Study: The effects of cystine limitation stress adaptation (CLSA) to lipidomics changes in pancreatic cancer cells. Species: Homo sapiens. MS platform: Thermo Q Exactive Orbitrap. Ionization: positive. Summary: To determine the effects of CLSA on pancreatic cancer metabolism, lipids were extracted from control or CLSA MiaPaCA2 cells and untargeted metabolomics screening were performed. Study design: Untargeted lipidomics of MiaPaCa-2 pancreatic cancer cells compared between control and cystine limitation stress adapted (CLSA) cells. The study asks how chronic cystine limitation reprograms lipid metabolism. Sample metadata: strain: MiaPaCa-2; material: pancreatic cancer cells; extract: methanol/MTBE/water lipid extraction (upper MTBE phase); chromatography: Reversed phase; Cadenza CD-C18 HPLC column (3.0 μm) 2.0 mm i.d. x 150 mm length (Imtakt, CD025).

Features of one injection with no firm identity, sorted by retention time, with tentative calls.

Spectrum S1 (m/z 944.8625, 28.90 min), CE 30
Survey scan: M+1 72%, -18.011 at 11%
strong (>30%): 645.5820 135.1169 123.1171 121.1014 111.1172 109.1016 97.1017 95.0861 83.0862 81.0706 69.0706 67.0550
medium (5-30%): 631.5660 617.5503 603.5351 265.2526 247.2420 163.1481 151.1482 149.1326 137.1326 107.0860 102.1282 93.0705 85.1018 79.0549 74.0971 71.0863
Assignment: Ion formula probably C60H114NO6+.
Peak formulas, by exact mass: 67.0550 C5H7+; 69.0706 C5H9+; 71.0863 C5H11+; 79.0549 C6H7+; 81.0706 C6H9+; 83.0862 C6H11+; 85.1018 C6H13+; 93.0705 C7H9+; 95.0861 C7H11+; 97.1017 C7H13+; 107.0860 C8H11+; 109.1016 C8H13+; 111.1172 C8H15+; 121.1014 C9H13+; 123.1171 C9H15+; 135.1169 C10H15+; 137.1326 C10H17+; 149.1326 C11H17+; 151.1482 C11H19+; 163.1481 C12H19+; 247.2420 C18H31+; 265.2526 C18H33O+; 603.5351 C39H71O4+; 617.5503 C40H73O4+; 631.5660 C41H75O4+; 645.5820 C42H77O4+

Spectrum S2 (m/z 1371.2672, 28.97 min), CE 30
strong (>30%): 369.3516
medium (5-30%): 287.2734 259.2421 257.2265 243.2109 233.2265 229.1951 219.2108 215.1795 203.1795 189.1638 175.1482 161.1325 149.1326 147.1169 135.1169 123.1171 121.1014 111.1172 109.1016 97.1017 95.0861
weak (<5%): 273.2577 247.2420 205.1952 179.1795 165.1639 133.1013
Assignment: Probably CE 20:2, C47H80O2, as [2M+NH4]+. This ion alone may not settle the call.
Peak formulas, by exact mass: 95.0861 C7H11+; 97.1017 C7H13+; 109.1016 C8H13+; 111.1172 C8H15+; 121.1014 C9H13+; 123.1171 C9H15+; 133.1013 C10H13+; 135.1169 C10H15+; 147.1169 C11H15+; 149.1326 C11H17+; 161.1325 C12H17+; 175.1482 C13H19+; 179.1795 C13H23+; 189.1638 C14H21+; 203.1795 C15H23+; 215.1795 C16H23+; 219.2108 C16H27+; 229.1951 C17H25+; 233.2265 C17H29+; 243.2109 C18H27+; 247.2420 C18H31+; 257.2265 C19H29+; 259.2421 C19H31+; 273.2577 C20H33+; 287.2734 C21H35+; 369.3516 C27H45+

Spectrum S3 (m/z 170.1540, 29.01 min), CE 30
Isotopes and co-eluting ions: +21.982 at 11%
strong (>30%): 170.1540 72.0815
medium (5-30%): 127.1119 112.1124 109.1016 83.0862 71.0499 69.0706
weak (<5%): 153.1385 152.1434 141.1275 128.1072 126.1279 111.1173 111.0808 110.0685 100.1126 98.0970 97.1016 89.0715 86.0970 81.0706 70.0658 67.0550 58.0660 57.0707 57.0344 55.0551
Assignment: Likely formula C10H19NO ([M+H]+, ion C10H20NO+).
Peak formulas, by exact mass: 55.0551 C4H7+ (C6H13NO lost); 58.0660 C3H8N+ (C7H12O lost); 67.0550 C5H7+ (C5H13NO lost); 69.0706 C5H9+ (C5H11NO lost); 71.0499 C4H7O+ (C6H13N lost); 72.0815 C4H10N+ (C6H10O lost); 83.0862 C6H11+ (C4H9NO lost); 86.0970 C5H12N+ (C5H8O lost); 98.0970 C6H12N+ (C4H8O lost); 100.1126 C6H14N+ (C4H6O lost); 109.1016 C8H13+ (C2H7NO lost); 112.1124 C7H14N+ (C3H6O lost); 126.1279 C8H16N+ (C2H4O lost); 127.1119 C8H15O+ (C2H5N lost); 128.1072 C7H14NO+ (C3H6 lost); 141.1275 C9H17O+ (CH3N lost); 152.1434 C10H18N+ (H2O lost); 170.1540 C10H20NO+ precursor

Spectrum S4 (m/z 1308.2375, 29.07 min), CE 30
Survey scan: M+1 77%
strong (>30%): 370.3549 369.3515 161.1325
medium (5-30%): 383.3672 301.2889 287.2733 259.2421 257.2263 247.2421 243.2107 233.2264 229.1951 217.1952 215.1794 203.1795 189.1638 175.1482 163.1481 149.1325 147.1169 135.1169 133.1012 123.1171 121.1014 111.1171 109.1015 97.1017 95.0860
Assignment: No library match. No formula scored well. Small ions: 163.1481 C12H19+, 161.1325 C12H17+, 149.1325 C11H17+, 147.1169 C11H15+, 135.1169 C10H15+, 133.1012 C10H13+, 123.1171 C9H15+, 121.1014 C9H13+, 111.1171 C8H15+, 109.1015 C8H13+, 97.1017 C7H13+, 95.0860 C7H11+.

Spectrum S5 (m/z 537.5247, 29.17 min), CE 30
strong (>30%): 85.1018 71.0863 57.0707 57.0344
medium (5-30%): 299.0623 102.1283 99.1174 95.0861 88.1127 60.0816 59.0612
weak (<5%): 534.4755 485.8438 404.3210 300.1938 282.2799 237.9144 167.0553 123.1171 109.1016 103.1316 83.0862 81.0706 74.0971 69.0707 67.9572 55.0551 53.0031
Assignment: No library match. No formula scored well. Small ions: 102.1283 C6H16N+, 99.1174 C7H15+, 95.0861 C7H11+, 88.1127 C5H14N+, 85.1018 C6H13+, 71.0863 C5H11+.

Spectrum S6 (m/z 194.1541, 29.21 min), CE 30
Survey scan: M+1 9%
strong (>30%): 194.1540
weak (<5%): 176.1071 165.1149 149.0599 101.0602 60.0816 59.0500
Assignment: Ion formula C12H20NO+; adduct and structure open.

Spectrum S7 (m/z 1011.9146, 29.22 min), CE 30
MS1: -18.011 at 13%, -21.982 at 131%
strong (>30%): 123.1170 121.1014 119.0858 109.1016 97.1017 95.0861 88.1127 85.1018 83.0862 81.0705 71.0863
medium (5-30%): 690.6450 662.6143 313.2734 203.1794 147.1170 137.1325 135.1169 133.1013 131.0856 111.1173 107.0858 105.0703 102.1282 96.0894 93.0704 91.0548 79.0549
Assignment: Ion formula C65H120NO6+; adduct and structure open. Likely class: Glycerolipids. What was isolated is the M+1 isotope of that ion.

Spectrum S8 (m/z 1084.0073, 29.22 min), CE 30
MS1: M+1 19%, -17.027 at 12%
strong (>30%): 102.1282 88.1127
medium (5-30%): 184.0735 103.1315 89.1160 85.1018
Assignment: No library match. No formula scored well. Small ions: 102.1282 C6H16N+, 88.1127 C5H14N+, 85.1018 C6H13+.

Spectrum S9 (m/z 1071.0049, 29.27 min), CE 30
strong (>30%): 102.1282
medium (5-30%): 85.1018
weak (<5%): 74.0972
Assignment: Ion formula probably C69H132NO6+.
Peak formulas, by exact mass: 85.1018 C6H13+

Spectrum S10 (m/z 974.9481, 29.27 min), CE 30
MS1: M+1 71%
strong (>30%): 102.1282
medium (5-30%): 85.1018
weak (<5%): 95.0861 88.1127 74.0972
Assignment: Ion formula probably C63H124NO5+.
Peak formulas, by exact mass: 85.1018 C6H13+

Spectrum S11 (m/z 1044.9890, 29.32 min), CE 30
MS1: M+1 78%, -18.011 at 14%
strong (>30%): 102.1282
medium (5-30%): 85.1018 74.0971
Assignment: Ion formula probably C67H130NO6+.
Peak formulas, by exact mass: 85.1018 C6H13+

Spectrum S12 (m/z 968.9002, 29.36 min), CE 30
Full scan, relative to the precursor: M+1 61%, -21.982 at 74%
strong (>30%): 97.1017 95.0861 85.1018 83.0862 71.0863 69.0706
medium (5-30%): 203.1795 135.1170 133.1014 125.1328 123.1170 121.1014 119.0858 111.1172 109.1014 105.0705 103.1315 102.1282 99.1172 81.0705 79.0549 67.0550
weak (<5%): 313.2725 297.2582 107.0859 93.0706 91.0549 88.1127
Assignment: Ion formula probably C63H118NO5+.
Peak formulas, by exact mass: 67.0550 C5H7+; 69.0706 C5H9+; 71.0863 C5H11+; 79.0549 C6H7+; 81.0705 C6H9+; 83.0862 C6H11+; 85.1018 C6H13+; 95.0861 C7H11+; 97.1017 C7H13+; 99.1172 C7H15+; 105.0705 C8H9+; 107.0859 C8H11+; 109.1014 C8H13+; 111.1172 C8H15+; 119.0858 C9H11+; 121.1014 C9H13+; 123.1170 C9H15+; 125.1328 C9H17+; 133.1014 C10H13+; 135.1170 C10H15+; 203.1795 C15H23+

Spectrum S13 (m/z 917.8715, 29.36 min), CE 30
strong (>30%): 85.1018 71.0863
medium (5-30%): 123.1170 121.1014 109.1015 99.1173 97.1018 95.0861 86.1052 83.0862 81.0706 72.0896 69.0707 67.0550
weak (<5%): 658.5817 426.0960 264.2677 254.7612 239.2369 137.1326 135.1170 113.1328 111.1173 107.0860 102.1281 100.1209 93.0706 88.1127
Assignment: Ion formula probably C59H114NO5+.

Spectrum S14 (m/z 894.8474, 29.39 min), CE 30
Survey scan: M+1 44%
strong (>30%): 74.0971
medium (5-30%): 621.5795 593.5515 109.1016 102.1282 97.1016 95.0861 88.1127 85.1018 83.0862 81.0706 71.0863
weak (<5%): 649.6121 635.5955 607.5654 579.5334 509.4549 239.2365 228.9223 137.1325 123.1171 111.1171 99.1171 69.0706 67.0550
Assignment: Ion formula probably C56H112NO6+. Likely class: Glycerolipids.
Peak formulas, by exact mass: 71.0863 C5H11+; 81.0706 C6H9+; 83.0862 C6H11+; 85.1018 C6H13+; 95.0861 C7H11+; 97.1016 C7H13+; 109.1016 C8H13+; 123.1171 C9H15+; 579.5334 C37H71O4+; 593.5515 C38H73O4+

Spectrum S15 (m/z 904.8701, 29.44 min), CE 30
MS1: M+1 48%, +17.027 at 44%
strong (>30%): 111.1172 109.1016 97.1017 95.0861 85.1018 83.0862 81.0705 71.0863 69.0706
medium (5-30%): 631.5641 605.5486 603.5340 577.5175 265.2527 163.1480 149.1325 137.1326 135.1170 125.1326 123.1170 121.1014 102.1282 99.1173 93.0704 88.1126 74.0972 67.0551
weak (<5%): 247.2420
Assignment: Ion formula probably C58H114NO5+.
Peak formulas, by exact mass: 67.0551 C5H7+; 69.0706 C5H9+; 71.0863 C5H11+; 81.0705 C6H9+; 83.0862 C6H11+; 85.1018 C6H13+; 93.0704 C7H9+; 95.0861 C7H11+; 97.1017 C7H13+; 99.1173 C7H15+; 109.1016 C8H13+; 111.1172 C8H15+; 121.1014 C9H13+; 123.1170 C9H15+; 125.1326 C9H17+; 135.1170 C10H15+; 137.1326 C10H17+; 149.1325 C11H17+; 163.1480 C12H19+; 265.2527 C18H33O+; 577.5175 C37H69O4+; 605.5486 C39H73O4+
